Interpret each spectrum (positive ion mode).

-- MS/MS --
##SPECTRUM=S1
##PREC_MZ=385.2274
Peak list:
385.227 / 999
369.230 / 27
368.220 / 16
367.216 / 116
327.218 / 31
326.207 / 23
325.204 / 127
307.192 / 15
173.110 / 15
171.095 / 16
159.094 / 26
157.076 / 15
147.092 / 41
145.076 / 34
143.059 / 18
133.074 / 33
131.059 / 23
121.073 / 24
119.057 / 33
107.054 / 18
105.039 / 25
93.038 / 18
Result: Precursor loses H2O to 367.216. Small ions: 145.076 C9H9N2+. Eluted at 279 s.

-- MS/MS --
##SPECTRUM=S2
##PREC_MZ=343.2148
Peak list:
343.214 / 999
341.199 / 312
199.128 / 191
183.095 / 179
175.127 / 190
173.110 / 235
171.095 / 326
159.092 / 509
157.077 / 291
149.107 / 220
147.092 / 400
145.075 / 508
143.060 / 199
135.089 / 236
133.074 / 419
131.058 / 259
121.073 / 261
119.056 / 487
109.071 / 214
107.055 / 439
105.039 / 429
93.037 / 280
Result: Small ions: 149.107 C9H13N2+. Eluted at 279 s.

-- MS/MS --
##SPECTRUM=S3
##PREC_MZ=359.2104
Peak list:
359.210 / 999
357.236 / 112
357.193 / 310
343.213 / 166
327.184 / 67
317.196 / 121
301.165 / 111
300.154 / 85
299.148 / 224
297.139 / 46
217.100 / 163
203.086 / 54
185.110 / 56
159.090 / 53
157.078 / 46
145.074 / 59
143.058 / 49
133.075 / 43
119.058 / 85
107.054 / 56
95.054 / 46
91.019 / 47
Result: Precursor loses CH4O to 327.184. Eluted at 279 s.

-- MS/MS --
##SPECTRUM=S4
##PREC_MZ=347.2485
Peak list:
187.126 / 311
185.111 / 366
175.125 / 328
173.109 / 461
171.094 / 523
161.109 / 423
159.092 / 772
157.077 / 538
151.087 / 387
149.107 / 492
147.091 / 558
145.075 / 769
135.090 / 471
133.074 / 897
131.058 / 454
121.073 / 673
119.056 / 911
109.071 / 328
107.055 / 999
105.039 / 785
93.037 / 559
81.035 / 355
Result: Small ions: 149.107 C9H13N2+, 145.075 C9H9N2+. Eluted at 280 s.

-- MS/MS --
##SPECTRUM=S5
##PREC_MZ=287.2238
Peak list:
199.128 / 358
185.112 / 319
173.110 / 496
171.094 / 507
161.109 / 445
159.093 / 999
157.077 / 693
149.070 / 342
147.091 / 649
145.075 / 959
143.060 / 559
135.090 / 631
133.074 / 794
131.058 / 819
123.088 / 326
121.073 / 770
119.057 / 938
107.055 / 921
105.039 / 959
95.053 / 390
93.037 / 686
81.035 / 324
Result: Unassigned. Eluted at 281 s.

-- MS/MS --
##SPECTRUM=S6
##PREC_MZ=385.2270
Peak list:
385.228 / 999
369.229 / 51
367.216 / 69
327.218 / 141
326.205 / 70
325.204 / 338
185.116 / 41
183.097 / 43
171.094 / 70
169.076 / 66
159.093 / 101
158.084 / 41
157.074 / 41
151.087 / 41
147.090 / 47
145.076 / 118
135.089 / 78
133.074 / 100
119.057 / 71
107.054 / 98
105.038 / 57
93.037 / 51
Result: Precursor loses H2O to 367.216. Small ions: 151.087 C8H11N2O+, 145.076 C9H9N2+. Eluted at 281 s.

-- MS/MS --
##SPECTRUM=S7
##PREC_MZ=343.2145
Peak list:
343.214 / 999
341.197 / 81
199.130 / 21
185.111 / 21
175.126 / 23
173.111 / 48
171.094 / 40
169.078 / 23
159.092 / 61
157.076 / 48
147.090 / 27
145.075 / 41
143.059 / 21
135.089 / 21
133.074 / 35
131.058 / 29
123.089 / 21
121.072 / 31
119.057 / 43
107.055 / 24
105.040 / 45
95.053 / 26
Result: No annotation. Eluted at 281 s.

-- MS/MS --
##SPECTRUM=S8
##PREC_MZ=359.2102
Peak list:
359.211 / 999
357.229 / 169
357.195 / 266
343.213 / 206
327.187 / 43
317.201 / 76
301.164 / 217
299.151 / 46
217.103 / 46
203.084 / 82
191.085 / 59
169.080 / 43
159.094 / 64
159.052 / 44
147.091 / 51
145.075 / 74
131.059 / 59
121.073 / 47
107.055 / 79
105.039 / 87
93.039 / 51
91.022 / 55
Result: No confident match or formula. Eluted at 281 s.

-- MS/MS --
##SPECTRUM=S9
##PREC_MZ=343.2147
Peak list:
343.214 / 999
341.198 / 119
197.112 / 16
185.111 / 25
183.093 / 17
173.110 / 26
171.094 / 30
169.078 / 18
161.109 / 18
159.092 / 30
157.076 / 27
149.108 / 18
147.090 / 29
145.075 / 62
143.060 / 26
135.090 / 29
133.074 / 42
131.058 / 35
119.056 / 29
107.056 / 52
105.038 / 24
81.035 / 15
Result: Small ions: 143.060 C9H7N2+. Eluted at 282 s.

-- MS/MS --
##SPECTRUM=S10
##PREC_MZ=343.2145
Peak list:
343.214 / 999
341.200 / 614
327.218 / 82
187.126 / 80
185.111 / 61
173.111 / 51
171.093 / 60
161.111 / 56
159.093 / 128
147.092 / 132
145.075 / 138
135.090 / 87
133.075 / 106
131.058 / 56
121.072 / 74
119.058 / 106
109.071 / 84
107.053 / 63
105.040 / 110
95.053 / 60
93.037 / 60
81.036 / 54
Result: Not annotated. Eluted at 284 s.

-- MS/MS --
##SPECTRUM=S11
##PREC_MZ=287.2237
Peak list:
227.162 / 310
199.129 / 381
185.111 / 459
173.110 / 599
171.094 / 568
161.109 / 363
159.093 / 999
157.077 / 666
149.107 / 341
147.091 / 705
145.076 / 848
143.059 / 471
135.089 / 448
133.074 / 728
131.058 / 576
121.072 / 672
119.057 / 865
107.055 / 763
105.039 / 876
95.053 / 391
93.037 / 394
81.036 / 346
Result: Small ions: 149.107 C9H13N2+, 145.076 C9H9N2+. Eluted at 286 s.

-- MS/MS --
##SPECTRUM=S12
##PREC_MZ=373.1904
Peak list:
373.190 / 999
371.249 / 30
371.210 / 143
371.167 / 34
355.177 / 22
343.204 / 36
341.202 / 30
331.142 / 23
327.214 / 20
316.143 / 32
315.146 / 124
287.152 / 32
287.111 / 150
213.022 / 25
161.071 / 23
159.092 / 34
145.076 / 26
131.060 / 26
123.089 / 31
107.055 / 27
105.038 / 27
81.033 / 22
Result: Precursor loses C3H6 to 331.142. Small ions: 145.076 C9H9N2+, 81.033 C5H5O+. Eluted at 286 s.

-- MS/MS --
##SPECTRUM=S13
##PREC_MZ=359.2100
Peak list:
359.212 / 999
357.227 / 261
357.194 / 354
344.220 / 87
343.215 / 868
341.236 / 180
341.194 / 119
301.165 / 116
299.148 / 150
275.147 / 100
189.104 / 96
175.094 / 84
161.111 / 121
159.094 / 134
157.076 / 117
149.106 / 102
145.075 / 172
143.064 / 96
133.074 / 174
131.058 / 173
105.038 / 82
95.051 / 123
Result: Unassigned. Eluted at 288 s.

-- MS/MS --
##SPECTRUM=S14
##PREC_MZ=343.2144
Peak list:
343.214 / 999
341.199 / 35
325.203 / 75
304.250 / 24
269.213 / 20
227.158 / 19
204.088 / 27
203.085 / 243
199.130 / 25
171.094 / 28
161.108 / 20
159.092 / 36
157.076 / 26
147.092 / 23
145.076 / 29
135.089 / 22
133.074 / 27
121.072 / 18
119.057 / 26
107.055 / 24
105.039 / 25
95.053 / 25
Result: Precursor loses H2O to 325.203. Small ions: 145.076 C9H9N2+. Eluted at 288 s.

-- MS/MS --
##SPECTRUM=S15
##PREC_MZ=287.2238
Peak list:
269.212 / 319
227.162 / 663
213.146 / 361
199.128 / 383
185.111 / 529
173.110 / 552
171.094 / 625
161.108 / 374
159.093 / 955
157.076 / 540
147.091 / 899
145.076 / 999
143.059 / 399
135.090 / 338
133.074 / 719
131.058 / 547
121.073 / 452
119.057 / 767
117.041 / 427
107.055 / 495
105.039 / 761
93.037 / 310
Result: Precursor loses H2O to 269.212. Small ions: 145.076 C9H9N2+. Eluted at 289 s.

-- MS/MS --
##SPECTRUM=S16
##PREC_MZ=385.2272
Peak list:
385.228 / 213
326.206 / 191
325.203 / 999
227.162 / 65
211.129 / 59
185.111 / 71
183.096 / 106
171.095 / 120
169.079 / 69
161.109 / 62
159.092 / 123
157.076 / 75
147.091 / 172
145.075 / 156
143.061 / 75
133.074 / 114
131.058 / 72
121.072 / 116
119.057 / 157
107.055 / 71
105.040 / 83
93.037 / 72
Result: Small ions: 145.075 C9H9N2+, 143.061 C9H7N2+. Eluted at 292 s.

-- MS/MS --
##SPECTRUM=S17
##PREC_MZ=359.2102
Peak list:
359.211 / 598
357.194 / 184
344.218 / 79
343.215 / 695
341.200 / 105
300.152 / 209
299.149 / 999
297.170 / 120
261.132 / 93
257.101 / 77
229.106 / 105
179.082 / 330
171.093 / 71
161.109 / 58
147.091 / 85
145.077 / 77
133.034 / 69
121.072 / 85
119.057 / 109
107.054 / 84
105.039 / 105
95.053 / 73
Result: Precursor loses H2O to 341.200. Eluted at 293 s.

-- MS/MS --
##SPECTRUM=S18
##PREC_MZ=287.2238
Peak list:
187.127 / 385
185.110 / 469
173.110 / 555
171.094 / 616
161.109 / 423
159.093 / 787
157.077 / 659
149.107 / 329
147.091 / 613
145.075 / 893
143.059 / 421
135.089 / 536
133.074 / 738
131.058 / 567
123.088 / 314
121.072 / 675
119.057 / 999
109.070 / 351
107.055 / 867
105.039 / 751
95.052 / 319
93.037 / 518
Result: Small ions: 149.107 C9H13N2+. Eluted at 294 s.

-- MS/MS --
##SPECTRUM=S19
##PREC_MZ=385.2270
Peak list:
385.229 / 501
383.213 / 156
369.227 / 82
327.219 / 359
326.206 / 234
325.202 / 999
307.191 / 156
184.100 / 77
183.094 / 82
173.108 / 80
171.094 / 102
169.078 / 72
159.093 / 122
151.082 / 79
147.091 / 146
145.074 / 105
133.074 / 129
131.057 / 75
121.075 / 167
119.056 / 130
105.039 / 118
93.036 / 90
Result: Unknown. Eluted at 294 s.

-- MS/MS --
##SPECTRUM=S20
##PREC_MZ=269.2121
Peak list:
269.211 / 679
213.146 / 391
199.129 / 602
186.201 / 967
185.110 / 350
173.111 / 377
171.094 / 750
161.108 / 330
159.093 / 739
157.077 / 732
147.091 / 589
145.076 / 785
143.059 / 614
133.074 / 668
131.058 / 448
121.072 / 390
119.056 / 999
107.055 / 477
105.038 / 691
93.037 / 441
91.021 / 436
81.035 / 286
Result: Not annotated. Eluted at 295 s.

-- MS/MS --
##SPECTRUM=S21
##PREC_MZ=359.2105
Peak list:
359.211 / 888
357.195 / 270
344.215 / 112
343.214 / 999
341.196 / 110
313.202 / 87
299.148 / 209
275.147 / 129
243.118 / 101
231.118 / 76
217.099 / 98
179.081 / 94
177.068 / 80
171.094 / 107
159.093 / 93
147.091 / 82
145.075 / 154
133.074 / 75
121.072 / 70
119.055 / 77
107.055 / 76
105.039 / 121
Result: Unassigned. Eluted at 295 s.

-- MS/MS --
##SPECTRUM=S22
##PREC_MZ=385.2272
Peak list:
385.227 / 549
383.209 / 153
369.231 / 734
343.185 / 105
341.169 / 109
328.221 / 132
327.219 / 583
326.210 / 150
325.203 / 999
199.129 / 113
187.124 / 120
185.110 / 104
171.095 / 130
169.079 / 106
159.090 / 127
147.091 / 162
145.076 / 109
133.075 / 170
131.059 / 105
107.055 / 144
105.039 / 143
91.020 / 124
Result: Small ions: 145.076 C9H9N2+. Eluted at 295 s.

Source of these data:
Organism or sample type: Sarcophyton trocheliophorum
Mass spectrometer: maXis
Sample metadata: material: soft coral tissue, dried; method: C18 reverse phase, ESI positive, maXis; latitude and longitude as deposited: 7.54 N, 134.47 E; extract: dichloromethane-methanol (1:1)
Data set: Sarcophyton coral samples from Palau
Tags: coral
Repository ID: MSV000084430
